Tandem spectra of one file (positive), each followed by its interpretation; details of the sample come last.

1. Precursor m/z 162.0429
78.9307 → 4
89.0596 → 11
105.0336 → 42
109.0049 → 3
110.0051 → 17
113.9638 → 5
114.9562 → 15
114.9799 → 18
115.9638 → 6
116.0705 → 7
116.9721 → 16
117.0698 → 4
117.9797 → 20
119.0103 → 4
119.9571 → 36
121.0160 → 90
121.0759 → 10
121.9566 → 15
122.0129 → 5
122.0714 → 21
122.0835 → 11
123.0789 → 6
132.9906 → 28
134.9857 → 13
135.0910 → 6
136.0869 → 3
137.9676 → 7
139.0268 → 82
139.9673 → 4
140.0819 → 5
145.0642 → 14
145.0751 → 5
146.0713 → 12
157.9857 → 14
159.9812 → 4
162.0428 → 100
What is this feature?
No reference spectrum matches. Formula: undetermined. RT = 356 s

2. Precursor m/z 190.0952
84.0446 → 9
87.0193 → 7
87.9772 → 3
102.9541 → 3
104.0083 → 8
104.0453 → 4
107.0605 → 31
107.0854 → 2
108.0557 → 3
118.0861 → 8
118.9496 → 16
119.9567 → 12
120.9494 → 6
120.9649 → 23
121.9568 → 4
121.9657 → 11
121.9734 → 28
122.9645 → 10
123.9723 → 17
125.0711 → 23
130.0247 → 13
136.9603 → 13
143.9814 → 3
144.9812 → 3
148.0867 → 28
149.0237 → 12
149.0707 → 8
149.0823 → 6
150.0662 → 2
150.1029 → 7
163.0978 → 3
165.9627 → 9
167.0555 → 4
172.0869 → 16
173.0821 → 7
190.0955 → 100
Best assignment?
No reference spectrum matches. Formula: undetermined. RT = 357 s

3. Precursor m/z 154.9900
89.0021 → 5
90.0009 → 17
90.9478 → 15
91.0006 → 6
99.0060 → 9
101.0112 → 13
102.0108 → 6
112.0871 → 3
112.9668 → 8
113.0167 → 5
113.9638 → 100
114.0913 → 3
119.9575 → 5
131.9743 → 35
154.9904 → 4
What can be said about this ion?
Probably not a sample metabolite as such: iron adduct ion, FeC4H7N2O+. A better scan would help confirm this. (p = 0.91). RT = 358 s

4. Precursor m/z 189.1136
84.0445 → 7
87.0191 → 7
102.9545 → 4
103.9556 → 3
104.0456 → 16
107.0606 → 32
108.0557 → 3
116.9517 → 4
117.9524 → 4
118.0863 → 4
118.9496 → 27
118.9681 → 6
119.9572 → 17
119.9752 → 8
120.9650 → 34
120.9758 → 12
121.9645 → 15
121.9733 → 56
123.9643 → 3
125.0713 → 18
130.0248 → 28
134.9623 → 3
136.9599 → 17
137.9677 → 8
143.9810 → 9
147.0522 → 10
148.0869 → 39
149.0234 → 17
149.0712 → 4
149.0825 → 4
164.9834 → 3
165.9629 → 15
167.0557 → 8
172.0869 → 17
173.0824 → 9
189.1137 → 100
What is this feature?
Ion formula C10H13N4+; adduct and structure open. A better scan would help confirm this. Much of the strong signal is not assigned to this ion. RT = 359 s

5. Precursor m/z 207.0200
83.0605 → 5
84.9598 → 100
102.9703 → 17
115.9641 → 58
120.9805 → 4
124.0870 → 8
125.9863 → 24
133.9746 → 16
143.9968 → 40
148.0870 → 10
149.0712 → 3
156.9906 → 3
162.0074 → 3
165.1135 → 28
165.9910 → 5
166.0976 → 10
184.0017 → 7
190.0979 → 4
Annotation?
Probably not a sample metabolite as such: calcium adduct ion, CaC8H9NO3+. (p = 0.66). RT = 361 s

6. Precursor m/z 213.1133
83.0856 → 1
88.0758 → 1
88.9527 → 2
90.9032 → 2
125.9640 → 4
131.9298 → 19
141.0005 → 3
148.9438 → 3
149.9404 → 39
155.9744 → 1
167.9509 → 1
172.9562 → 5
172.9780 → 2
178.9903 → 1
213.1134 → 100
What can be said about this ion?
Likely inorganic or metal-containing ion. A better scan would help confirm this. (p = 0.78). RT = 362 s

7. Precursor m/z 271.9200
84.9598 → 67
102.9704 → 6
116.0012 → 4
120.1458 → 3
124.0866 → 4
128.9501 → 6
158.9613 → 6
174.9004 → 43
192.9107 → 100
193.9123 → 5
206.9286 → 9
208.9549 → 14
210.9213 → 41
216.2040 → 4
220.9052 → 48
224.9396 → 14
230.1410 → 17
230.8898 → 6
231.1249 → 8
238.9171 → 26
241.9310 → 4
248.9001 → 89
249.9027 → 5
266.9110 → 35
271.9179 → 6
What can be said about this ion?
Likely inorganic or metal-containing ion. (p = 0.80). RT = 382 s

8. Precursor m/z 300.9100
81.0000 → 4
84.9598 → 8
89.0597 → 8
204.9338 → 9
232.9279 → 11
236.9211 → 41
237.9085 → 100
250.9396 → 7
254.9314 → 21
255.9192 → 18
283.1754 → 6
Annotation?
Likely inorganic or metal-containing ion. (p = 0.80). RT = 397 s

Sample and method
MS platform: Q Exactive
Study design: Fecal metabolomics of male Sprague Dawley rats fed a control diet or a prebiotic diet (galactooligosaccharides and polydextrose) over several weeks. Samples were collected at two research sites, alongside environmental and blank controls.
Sample metadata: run type: blank
Study: ONR RatStudy
